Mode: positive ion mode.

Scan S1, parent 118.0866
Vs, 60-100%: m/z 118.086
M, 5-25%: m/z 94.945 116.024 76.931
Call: Tentative composition C5H12NO2+. Retention 12.2 min.

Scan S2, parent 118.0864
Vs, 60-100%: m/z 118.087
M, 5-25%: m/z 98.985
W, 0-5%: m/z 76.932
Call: Composition C5H12NO2+; not identified further. A better scan would help confirm this. Retention 11.9 min.

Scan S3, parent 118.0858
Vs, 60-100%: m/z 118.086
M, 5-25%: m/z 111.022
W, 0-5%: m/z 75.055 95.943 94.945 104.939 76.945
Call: Tentative composition C5H12NO2+. Retention 12.1 min.

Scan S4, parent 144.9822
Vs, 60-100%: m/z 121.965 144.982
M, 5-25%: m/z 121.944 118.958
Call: Tentative composition C5H2N2NaS+. A better scan would help confirm this. Some main peaks are unassigned, so the spectrum may be mixed. Retention 12.3 min.

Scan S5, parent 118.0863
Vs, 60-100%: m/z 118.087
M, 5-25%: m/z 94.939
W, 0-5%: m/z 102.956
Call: Composition C5H12NO2+; not identified further. A better scan would help confirm this. Retention 11.8 min.

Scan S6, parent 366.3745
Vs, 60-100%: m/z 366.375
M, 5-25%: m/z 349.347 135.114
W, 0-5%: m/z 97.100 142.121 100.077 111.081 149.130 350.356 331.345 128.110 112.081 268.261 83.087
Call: Likely the lipid FA 24:1 amide (C24H47NO, [M+H]+). Retention 12.3 min.

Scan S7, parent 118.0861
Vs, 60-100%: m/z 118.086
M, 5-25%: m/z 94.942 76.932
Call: Tentative composition C5H12NO2+. Retention 12.1 min.

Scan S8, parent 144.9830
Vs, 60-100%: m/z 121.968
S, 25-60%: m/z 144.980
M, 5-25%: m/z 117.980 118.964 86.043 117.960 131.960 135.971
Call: Tentative composition C5H2N2NaS+. A better scan would help confirm this. Some main peaks are unassigned, so the spectrum may be mixed. Retention 12.3 min.

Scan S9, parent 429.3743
Vs, 60-100%: m/z 429.373 [precursor]
S, 25-60%: m/z 165.091 [C10H13O2+]
M, 5-25%: m/z 177.093 163.112 [C11H15O+] 233.156 219.138 [C14H19O2+] 191.100 411.368 275.203
W, 0-5%: m/z 119.085 [C9H11+] 150.100 352.842 173.135 289.214 [C19H29O2+ (C10H20 lost)]
Call: Tentative composition C29H49O2+. Retention 12.6 min.

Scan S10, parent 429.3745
Vs, 60-100%: m/z 429.374 [precursor]
S, 25-60%: m/z 165.092 [C10H13O2+]
M, 5-25%: m/z 177.090 [C11H13O2+]
W, 0-5%: m/z 219.139 [C14H19O2+] 191.104 275.209 163.112 [C11H15O+] 205.118 159.122 178.095 166.097 151.077 175.072 174.104
Call: Tentative composition C29H49O2+. Retention 12.6 min.

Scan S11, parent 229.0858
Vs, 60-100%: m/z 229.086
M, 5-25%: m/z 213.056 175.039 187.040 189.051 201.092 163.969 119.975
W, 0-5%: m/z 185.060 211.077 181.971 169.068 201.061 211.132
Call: Likely formula C14H12O3 ([M+H]+, ion C14H13O3+). Retention 12.2 min.

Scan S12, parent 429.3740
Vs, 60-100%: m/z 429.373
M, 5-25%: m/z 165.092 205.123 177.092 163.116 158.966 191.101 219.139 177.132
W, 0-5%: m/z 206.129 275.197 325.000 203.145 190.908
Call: Tentative composition C29H49O2+. Retention 12.7 min.

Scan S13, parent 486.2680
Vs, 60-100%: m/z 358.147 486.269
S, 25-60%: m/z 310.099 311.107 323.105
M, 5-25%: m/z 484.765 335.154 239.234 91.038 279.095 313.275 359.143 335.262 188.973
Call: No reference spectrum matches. No formula scored well. Low-mass fragments fit 91.038 C3H7O3+. Retention 12.1 min.

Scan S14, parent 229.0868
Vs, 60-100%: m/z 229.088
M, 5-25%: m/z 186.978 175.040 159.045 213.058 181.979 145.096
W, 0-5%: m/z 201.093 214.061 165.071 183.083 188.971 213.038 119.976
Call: Tentative composition C14H13O3+. Retention 12.5 min.

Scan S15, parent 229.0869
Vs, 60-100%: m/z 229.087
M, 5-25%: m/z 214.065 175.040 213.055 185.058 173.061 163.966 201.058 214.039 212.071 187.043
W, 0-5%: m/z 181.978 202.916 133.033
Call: Composition C14H13O3+; not identified further. A better scan would help confirm this. Retention 12.6 min.

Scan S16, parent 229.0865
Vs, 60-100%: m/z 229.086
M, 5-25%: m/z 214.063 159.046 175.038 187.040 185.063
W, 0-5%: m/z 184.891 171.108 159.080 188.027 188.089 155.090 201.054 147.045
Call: Likely formula C14H12O3 ([M+H]+, ion C14H13O3+). Retention 12.2 min.

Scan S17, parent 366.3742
Vs, 60-100%: m/z 366.375 [precursor]
M, 5-25%: m/z 349.347 [C24H45O+ (NH3 lost)]
W, 0-5%: m/z 331.336 [C24H43+ (H2O + NH3 lost)] 254.245 [C16H32NO+ (C8H16 lost)] 83.086 [C6H11+] 350.360 240.230 [C15H30NO+ (C9H18 lost)] 212.205 135.119 142.123 [C8H16NO+] 209.194 282.272 109.101 [C8H13+] 79.055 [C6H7+]
Call: Tentative composition C24H48NO+. Retention 12.2 min.

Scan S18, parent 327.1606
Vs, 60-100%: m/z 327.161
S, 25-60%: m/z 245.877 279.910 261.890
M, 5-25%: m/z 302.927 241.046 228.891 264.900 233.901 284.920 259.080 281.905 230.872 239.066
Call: Tentative composition C20H23O4+. A better scan would help confirm this. Some main peaks are unassigned, so the spectrum may be mixed. Retention 11.9 min.

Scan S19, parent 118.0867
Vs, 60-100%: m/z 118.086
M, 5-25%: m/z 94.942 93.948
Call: Composition C5H12NO2+; not identified further. A better scan would help confirm this. Retention 12.2 min.

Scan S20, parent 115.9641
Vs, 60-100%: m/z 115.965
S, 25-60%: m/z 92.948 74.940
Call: Likely inorganic or metal-containing ion. A better scan would help confirm this. Retention 12.3 min.

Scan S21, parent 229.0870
Vs, 60-100%: m/z 229.085 [precursor]
M, 5-25%: m/z 213.056 [C13H9O3+ (CH4 lost)] 175.039 [C10H7O3+ (C4H6 lost)] 214.062 187.041 158.073 159.043 [C10H7O2+ (C4H6O lost)] 173.066 163.964
W, 0-5%: m/z 181.980 201.042 168.055 211.082 185.058 [C12H9O2+ (C2H4O lost)]
Call: Likely formula C14H12O3 ([M+H]+, ion C14H13O3+). Retention 12.1 min.

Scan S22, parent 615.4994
Vs, 60-100%: m/z 615.498 [precursor]
M, 5-25%: m/z 597.493 337.275 [C21H37O3+] 335.258 [C21H35O3+] 261.223
W, 0-5%: m/z 147.117 [C11H15+] 598.489 121.098 95.085 [C7H11+] 149.134 123.118 159.119 81.071 [C6H9+] 531.401 [C33H55O5+ (C6H12 lost)]
Call: Composition C39H67O5+; not identified further. Likely class: Glycerolipids. Retention 12.5 min.

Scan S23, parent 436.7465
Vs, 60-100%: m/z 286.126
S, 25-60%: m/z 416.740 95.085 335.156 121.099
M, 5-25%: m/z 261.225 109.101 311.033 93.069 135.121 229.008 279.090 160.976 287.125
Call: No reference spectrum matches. No formula scored well. Losses from the precursor: HF to 416.740. Low-mass fragments fit 95.085 C7H11+. Retention 12.1 min.

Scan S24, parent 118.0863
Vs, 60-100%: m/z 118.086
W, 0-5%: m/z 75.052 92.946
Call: Composition C5H12NO2+; not identified further. Retention 12.4 min.

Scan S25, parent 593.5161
Vs, 60-100%: m/z 313.276 [C19H37O3+] 337.274 [C21H37O3+] 575.505 [C37H67O4+ (H2O lost)]
S, 25-60%: m/z 263.240
M, 5-25%: m/z 576.504 338.277 314.279 593.507 [precursor] 245.228 123.114 149.132 [C11H17+]
W, 0-5%: m/z 81.070 [C6H9+] 165.166 239.235 [C16H31O+]
Call: Tentative composition C37H69O5+. Retention 12.7 min.

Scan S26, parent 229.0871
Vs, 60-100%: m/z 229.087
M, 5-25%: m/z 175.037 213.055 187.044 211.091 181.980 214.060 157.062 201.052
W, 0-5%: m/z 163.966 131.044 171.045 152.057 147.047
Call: Tentative composition C14H13O3+. Retention 12.3 min.

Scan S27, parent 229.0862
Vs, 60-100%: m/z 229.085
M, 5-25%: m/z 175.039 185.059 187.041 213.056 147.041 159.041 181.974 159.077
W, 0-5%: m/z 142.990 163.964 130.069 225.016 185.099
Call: Composition C14H13O3+; not identified further. Retention 12.5 min.

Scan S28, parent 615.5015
Vs, 60-100%: m/z 615.499 [precursor]
M, 5-25%: m/z 597.493 337.275 [C21H37O3+] 335.260 [C21H35O3+] 598.496 81.070 [C6H9+] 259.206 [C18H27O+] 261.222 [C18H29O+] 121.101 [C9H13+] 109.103 123.117 [C9H15+]
W, 0-5%: m/z 263.239 133.102 [C10H13+] 336.262
Call: Composition C39H67O5+; not identified further. Likely class: Glycerolipids. Retention 12.5 min.

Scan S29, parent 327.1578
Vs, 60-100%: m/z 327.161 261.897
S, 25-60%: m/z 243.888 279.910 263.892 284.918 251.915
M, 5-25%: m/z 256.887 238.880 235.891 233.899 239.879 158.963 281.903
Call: Tentative composition C20H23O4+. A better scan would help confirm this. Some main peaks are unassigned, so the spectrum may be mixed. Retention 12.7 min.

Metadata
Species: Citrus sinensis
MS platform: maXis 4G
Preparation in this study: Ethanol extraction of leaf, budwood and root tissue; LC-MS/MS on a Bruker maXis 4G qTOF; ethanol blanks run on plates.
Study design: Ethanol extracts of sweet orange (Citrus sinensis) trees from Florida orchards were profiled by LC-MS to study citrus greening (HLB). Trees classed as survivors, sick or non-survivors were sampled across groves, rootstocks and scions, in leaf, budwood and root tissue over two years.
This injection: extract: ethanol; material: Leaf; genotype: rootstock Sour Orange; strain: Parson Brown scion; health: Sick; setting: orchard grove; disease rating: 4
Dataset: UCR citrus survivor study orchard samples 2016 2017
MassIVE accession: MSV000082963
